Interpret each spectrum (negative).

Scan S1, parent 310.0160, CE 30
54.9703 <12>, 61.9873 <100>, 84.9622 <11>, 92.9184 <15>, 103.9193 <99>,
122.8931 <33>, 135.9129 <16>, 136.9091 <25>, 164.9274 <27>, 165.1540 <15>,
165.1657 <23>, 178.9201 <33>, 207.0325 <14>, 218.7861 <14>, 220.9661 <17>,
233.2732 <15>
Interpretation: Reads as inorganic or metal-containing ion. Confidence 0.80. RT = 6.6 min

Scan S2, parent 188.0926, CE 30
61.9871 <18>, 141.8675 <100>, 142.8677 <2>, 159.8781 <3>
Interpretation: Tentative composition C8H14NO4-. The call may need more than this one scan. Much of the strong signal is not assigned to this ion. The spectrum may be mixed. RT = 7.0 min

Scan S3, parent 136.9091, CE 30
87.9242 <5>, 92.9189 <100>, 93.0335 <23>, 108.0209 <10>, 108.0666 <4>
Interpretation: Neutral losses: CO2 to 92.9189. The spectrum may be mixed. RT = 7.0 min

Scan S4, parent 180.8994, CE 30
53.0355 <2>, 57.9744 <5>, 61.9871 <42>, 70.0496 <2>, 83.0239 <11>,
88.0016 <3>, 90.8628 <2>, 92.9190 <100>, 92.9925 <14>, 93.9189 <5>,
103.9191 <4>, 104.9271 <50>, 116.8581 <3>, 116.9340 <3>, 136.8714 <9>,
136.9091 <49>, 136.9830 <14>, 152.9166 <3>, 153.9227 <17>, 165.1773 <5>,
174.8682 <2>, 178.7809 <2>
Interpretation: Reads as inorganic or metal-containing ion. Confidence 0.80. RT = 7.1 min

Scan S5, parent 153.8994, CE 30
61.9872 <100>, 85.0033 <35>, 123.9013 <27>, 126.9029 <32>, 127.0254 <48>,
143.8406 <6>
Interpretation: Reads as inorganic or metal-containing ion. Confidence 0.80. RT = 7.7 min

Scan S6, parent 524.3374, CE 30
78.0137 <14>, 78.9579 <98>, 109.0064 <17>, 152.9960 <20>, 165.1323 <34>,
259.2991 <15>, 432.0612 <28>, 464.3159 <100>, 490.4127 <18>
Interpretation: Composition C25H51NO8P-; not identified further. A better scan would help confirm this. RT = 8.2 min

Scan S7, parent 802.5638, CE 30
78.9578 <10>, 165.0831 <15>, 165.1322 <13>, 232.1900 <12>, 253.2175 <100> C16H29O2-,
281.2498 <92> C18H33O2-, 341.3899 <13>, 373.7282 <12>, 432.0540 <20>, 460.2019 <14>,
660.5755 <18>
Interpretation: Tentative composition C43H81NO10P-. Confidence 0.71. RT = 8.2 min

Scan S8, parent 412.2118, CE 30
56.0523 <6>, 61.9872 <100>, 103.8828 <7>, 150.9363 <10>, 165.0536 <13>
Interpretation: Tentative composition C24H30NO5-. RT = 10.1 min

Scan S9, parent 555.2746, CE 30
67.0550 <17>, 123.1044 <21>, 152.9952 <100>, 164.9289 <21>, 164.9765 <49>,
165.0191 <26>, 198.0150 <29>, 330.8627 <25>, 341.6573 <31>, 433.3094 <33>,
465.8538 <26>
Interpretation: Ranked ion formulas (unconfirmed): C27H43N2O8S- 0.13. RT = 11.9 min

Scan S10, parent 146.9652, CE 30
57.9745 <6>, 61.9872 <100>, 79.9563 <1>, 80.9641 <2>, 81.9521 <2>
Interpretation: Reads as inorganic or metal-containing ion. Confidence 0.65. RT = 13.0 min

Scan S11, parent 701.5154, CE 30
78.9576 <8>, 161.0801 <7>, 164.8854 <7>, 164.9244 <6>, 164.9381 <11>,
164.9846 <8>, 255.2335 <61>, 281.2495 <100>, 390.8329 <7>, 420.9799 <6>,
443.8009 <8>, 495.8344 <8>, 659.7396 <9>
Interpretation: Ranked ion formulas (unconfirmed): C46H69O5- 0.27. RT = 13.1 min

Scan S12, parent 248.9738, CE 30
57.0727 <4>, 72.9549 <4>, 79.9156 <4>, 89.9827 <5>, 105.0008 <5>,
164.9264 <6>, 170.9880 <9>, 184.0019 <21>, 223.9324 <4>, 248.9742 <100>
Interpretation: Reads as inorganic or metal-containing ion. Confidence 0.65. RT = 13.8 min

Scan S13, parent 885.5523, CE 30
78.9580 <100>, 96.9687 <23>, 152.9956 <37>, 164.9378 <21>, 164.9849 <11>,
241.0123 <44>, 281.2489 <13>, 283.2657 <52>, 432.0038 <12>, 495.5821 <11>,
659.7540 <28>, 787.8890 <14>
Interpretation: Composition C47H82O13P-; not identified further. A better scan would help confirm this. RT = 14.0 min

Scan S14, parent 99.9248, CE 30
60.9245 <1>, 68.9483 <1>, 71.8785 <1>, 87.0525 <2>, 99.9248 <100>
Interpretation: Reads as inorganic or metal-containing ion. Confidence 0.65. RT = 15.1 min

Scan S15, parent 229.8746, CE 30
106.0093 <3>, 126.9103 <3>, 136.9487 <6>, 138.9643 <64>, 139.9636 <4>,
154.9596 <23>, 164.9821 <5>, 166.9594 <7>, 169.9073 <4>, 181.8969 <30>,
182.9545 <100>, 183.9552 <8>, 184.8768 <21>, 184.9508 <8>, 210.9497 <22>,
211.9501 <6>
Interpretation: Reads as inorganic or metal-containing ion. Confidence 0.80. RT = 16.4 min

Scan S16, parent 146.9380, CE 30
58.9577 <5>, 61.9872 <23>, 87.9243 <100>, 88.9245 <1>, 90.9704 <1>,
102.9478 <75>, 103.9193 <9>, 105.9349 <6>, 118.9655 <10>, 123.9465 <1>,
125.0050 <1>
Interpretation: Reads as inorganic or metal-containing ion. Confidence 0.80. RT = 16.4 min

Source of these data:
Organism or sample type: Homo sapiens
Acquired on: Thermo Q Exactive Orbitrap
Method: negative mode, reversed phase
Strain: T24 bladder cancer cell line
Material: cultured cells
Time: 24 h
This injection: chromatography: Reversed phase; Acquity UPLC HSS T3 (150 x 2.1mm,1.8um); treatment: Hypoxia plus glucose restriction
Title: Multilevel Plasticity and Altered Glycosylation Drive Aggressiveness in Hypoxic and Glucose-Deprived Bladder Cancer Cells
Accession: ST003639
